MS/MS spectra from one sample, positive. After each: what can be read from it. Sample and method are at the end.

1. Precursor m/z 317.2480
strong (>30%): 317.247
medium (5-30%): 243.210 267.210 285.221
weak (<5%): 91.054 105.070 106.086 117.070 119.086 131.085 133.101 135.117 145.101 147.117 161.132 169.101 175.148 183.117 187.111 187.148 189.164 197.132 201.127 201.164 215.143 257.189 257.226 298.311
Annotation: Likely formula C21H32O2 ([M+H]+, ion C21H33O2+). (p = 0.81). Elutes at 18.9 min.
Peaks:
- 91.054: C7H7+
- 105.070: C8H9+
- 117.070: C9H9+
- 119.086: C9H11+
- 131.085: C10H11+
- 133.101: C10H13+
- 135.117: C10H15+
- 145.101: C11H13+
- 147.117: C11H15+
- 161.132: C12H17+
- 169.101: C13H13+
- 175.148: C13H19+
- 187.111: C13H15O+
- 187.148: C14H19+
- 189.164: C14H21+
- 201.127: C14H17O+
- 201.164: C15H21+
- 215.143: C15H19O+
- 243.210: C18H27+
- 257.189: C18H25O+
- 257.226: C19H29+
- 267.210: C20H27+
- 285.221: C20H29O+
- 317.247: C21H33O2+ (precursor)

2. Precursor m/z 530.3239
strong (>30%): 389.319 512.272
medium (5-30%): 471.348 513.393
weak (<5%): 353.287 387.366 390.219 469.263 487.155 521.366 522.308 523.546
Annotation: Ion formula C27H49NO7P+; adduct and structure open. A better scan would help confirm this. Elutes at 18.7 min.

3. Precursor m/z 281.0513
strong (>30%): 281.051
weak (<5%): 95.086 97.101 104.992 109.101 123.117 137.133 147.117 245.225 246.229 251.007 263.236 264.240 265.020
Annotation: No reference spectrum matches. No formula scored well. Elutes at 19.2 min.

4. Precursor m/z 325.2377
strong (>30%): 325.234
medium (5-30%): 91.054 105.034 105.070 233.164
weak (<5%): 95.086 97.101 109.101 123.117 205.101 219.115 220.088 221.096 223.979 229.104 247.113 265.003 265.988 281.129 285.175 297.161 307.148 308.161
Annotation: Best ion formula, uncertain: C19H33O4+. The call may need more than this one scan. Elutes at 18.4 min.

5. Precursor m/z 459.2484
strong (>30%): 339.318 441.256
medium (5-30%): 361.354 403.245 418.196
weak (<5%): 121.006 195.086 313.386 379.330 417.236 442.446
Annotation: Ion formula C21H41NaO7P+; adduct and structure open. A better scan would help confirm this. Elutes at 18.8 min.

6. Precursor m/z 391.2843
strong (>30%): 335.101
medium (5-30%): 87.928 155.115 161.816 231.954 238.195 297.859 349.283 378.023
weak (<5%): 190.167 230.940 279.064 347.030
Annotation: Best ion formula, uncertain: C24H39O4+. A better scan would help confirm this. Much of the strong signal is not assigned to this ion. Elutes at 18.4 min.

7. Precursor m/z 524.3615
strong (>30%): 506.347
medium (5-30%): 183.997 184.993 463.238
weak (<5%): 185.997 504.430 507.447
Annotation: Best ion formula, uncertain: C26H53NO7P+. The selected precursor is its M+2 isotope peak. Elutes at 19.0 min.

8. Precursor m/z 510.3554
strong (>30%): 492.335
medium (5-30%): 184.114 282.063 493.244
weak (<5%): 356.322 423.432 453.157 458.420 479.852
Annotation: Best ion formula, uncertain: C25H53NO7P+. A better scan would help confirm this. Much of the strong signal is not assigned to this ion. Elutes at 18.8 min.

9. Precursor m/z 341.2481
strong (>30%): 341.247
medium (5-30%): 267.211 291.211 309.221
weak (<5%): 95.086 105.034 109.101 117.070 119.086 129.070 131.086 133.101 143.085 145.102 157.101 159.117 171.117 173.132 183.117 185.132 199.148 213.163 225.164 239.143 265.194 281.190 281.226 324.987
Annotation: Best ion formula, uncertain: C23H33O2+. (p = 0.53). Elutes at 19.4 min.
Peaks:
- 95.086: C7H11+
- 105.034: C7H5O+
- 109.101: C8H13+
- 117.070: C9H9+
- 119.086: C9H11+
- 129.070: C10H9+
- 131.086: C10H11+
- 133.101: C10H13+
- 143.085: C11H11+
- 145.102: C11H13+
- 157.101: C12H13+
- 159.117: C12H15+
- 171.117: C13H15+
- 173.132: C13H17+
- 183.117: C14H15+
- 185.132: C14H17+
- 199.148: C15H19+
- 213.163: C16H21+
- 225.164: C17H21+
- 239.143: C17H19O+
- 265.194: C20H25+
- 267.211: C20H27+
- 281.190: C20H25O+
- 281.226: C21H29+
- 291.211: C22H27+
- 309.221: C22H29O+
- 341.247: C23H33O2+ (precursor)

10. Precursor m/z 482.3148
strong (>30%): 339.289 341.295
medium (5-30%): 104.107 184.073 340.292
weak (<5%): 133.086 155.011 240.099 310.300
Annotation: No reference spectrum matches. No formula scored well. Mass differences fit C2H8NO4P to 341.295. Fragments with one fitting formula: 104.107 C5H14NO+. Elutes at 18.9 min.

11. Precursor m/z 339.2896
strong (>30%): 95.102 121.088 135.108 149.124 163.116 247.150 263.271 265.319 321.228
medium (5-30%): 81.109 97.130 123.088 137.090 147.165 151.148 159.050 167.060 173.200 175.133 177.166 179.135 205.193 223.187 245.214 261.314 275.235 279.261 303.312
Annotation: Best ion formula, uncertain: C21H39O3+. May be an in-source fragment. Elutes at 18.8 min.

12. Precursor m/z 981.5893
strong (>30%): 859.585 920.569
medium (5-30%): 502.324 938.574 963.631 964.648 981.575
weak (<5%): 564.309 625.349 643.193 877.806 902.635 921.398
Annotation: Best ion formula, uncertain: C46H92N2NaO14P2+. This ion alone may not settle the call. Elutes at 18.7 min.

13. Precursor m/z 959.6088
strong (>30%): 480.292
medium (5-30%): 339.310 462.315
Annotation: Tentatively the lipid LPE 18:1 (C23H46NO7P, [2M+H]+). This ion alone may not settle the call. (p = 0.69). Elutes at 19.1 min.

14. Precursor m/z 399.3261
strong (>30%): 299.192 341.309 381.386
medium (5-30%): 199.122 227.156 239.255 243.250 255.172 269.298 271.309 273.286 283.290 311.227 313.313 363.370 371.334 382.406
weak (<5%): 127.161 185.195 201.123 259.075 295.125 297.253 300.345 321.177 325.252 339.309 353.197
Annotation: Ion formula C27H43O2+; adduct and structure open. A better scan would help confirm this. Much of the strong signal is not assigned to this ion. Elutes at 18.5 min.

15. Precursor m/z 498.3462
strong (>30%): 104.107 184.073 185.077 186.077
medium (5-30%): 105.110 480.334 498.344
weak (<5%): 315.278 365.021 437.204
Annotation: Best ion formula, uncertain: C24H51NO7P+. The selected precursor is its M+2 isotope peak. (p = 0.84). Elutes at 18.2 min.

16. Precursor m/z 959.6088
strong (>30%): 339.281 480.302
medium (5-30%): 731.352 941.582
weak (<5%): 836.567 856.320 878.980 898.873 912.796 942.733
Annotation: Tentatively the lipid LPE 18:1 (C23H46NO7P, [2M+H]+). This ion alone may not settle the call. (p = 0.60). Elutes at 18.1 min.
Peaks:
- 731.352: C32H61O14P2+

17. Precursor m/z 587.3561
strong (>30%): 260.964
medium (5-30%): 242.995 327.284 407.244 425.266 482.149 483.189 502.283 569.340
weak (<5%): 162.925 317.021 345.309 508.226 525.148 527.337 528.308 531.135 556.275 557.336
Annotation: Best ion formula, uncertain: C32H52NaO8+. Elutes at 19.4 min.

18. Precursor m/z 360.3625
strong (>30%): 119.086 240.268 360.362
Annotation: [M]+ of C25H46N; a weak lead is (4-ethylphenyl)methyl-dimethyl-tetradecylazanium, CCCCCCCCCCCCCC[N+](C)(C)Cc1ccc(CC)cc1 or something close to it. (p = 0.52). Elutes at 19.1 min.
Candidates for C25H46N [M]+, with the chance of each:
- (4-ethylphenyl)methyl-dimethyl-tetradecylazanium, CCCCCCCCCCCCCC[N+](C)(C)Cc1ccc(CC)cc1: 0.37
- not listed: 0.63
Peaks:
- 119.086: C9H11+
- 240.268: C16H34N+
- 360.362: C25H46N+ (precursor)

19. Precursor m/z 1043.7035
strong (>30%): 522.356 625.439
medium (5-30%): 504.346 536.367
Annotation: Ion formula C52H105N2O14P2+; adduct and structure open. A better scan would help confirm this. Much of the strong signal is not assigned to this ion. Elutes at 18.5 min.

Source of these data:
Sample origin: Homo sapiens
Mass spectrometer: LTQ Orbitrap Velos
Study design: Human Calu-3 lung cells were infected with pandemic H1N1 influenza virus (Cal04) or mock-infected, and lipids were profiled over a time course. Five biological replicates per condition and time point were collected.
Strain: Calu-3
Method: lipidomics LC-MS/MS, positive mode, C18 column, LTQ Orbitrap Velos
Treatment: mock infection
Time: 36 h
Extract: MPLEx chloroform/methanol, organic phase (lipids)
Material: cultured lung cells, lipid extract
Data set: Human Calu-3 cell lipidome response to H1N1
Tags: omics, lipidomics, H7N9
